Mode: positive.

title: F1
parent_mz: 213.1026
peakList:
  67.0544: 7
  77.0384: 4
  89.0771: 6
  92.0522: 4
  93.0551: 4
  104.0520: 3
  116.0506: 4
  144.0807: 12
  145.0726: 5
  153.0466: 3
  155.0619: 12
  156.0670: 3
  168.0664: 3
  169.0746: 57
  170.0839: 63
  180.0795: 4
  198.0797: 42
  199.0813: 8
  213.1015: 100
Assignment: Likely formula C13H12N2O ([M+H]+, ion C13H13N2O+). This scan alone may not settle the call. Estimated probability 0.90. Elutes at 1287 s.
Chance of each structure for C13H12N2O [M+H]+: Harmine, COc1ccc2c(c1)[nH]c1c(C)nccc12: 0.23; 6-Methoxyharman, COc1ccc2[nH]c3c(C)nccc3c2c1: 0.14; none of these: 0.63
Peaks: 67.0544: C5H7+ (loss of C8H6N2O); 77.0384: C6H5+ (loss of C7H8N2O); 144.0807: C10H10N+ (loss of C3H3NO); 170.0839: C11H10N2+•; 198.0797: C12H10N2O+•; 213.1015: precursor

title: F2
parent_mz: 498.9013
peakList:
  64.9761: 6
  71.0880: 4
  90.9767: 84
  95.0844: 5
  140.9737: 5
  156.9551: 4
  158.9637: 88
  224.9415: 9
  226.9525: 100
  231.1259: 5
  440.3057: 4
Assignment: Reads as salt cluster ion (C7H3O10F6Na6+). Estimated probability 0.96. Elutes at 1288 s.

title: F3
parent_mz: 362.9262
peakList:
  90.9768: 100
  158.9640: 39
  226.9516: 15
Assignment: Reads as salt cluster ion (C5H5O10Na6+). Estimated probability 0.94. Elutes at 1290 s.

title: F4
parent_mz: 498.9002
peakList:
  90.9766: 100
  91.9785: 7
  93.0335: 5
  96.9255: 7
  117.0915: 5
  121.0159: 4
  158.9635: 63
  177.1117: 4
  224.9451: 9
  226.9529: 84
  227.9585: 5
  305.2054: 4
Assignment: Reads as salt cluster ion (C7H3O10F6Na6+). Estimated probability 0.96. Elutes at 1286 s.

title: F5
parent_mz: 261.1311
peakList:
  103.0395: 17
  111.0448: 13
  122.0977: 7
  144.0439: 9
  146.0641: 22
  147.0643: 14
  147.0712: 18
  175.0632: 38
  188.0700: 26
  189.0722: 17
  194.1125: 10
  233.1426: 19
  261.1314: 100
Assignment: Unknown. Elutes at 1289 s.

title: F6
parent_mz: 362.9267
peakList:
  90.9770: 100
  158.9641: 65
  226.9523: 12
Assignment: Reads as salt cluster ion (C5H5O10Na6+). Estimated probability 0.94. Elutes at 1289 s.

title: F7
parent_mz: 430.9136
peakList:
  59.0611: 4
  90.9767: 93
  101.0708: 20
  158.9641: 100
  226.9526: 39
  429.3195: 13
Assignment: Reads as salt cluster ion (C6H6O12Na7+). Estimated probability 0.84. Elutes at 1290 s.

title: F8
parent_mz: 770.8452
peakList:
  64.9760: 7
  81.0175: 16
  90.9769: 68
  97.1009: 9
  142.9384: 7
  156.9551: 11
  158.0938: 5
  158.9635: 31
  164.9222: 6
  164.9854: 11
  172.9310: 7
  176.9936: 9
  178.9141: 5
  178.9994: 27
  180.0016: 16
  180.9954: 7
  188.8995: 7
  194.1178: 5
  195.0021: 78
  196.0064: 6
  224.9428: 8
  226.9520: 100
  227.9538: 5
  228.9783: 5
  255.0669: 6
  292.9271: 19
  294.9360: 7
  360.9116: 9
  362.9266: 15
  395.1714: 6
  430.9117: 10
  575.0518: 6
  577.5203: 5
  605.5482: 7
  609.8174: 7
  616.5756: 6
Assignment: Reads as salt cluster ion (C8H15O23P2Na10+). This scan alone may not settle the call. Estimated probability 0.72. Elutes at 1285 s.

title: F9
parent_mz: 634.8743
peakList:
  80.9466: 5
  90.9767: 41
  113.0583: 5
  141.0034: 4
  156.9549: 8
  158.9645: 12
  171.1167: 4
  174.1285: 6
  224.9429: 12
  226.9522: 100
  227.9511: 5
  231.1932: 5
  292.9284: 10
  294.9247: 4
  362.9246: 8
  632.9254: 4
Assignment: Likely inorganic or metal-containing ion. Estimated probability 0.80. Elutes at 1290 s.

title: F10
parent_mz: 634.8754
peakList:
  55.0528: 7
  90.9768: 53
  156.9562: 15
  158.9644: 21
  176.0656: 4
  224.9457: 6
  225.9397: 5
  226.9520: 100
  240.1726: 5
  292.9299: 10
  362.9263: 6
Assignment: Likely inorganic or metal-containing ion. Estimated probability 0.80. Elutes at 1285 s.

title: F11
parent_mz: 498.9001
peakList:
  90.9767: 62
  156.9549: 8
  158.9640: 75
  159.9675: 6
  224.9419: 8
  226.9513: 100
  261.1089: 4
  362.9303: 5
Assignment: Reads as salt cluster ion (C7H3O10F6Na6+). Estimated probability 0.96. Elutes at 1285 s.

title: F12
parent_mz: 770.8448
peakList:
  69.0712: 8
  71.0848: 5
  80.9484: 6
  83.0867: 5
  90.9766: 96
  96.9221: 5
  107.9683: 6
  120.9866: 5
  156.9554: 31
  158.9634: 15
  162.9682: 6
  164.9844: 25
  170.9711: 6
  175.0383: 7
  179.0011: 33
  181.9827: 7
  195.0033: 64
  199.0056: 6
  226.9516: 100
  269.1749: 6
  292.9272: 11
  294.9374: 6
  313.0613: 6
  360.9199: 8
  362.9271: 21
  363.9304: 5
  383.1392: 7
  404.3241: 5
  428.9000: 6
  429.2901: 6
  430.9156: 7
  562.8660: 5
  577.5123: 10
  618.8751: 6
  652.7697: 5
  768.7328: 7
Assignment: Reads as salt cluster ion (C8H15O23P2Na10+). This scan alone may not settle the call. Estimated probability 0.72. Elutes at 1286 s.

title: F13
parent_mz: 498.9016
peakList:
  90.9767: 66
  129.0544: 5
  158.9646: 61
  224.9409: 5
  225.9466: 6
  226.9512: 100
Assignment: Reads as salt cluster ion (C7H3O10F6Na6+). Estimated probability 0.96. Elutes at 1287 s.

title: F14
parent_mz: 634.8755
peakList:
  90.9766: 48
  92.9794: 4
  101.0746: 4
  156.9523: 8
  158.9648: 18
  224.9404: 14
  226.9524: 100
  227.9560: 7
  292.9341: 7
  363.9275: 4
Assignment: Likely inorganic or metal-containing ion. Estimated probability 0.80. Elutes at 1289 s.

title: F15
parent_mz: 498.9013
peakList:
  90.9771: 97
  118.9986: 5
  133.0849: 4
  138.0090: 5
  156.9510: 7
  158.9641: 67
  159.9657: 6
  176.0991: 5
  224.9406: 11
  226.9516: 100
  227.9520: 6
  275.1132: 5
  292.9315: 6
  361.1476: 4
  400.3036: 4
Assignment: Reads as salt cluster ion (C7H3O10F6Na6+). Estimated probability 0.96. Elutes at 1288 s.

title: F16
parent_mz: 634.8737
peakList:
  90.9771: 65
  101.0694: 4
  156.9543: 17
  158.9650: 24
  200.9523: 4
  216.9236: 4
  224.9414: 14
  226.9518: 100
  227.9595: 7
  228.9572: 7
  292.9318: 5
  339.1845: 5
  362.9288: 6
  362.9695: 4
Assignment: Likely inorganic or metal-containing ion. Estimated probability 0.80. Elutes at 1288 s.

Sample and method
Organism: Pseudomonas aeruginosa
Mass spectrometer: timsTOF Pro
Preparation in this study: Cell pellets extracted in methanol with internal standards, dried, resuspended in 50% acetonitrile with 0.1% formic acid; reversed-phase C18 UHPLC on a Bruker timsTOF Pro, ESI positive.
This injection: material: bacterial cell pellet; method: reversed-phase C18 LC-MS, ESI positive, timsTOF Pro; extract: methanol; strain: isolate CH2682; medium: LB medium; time: grown to OD600 about 2
Title: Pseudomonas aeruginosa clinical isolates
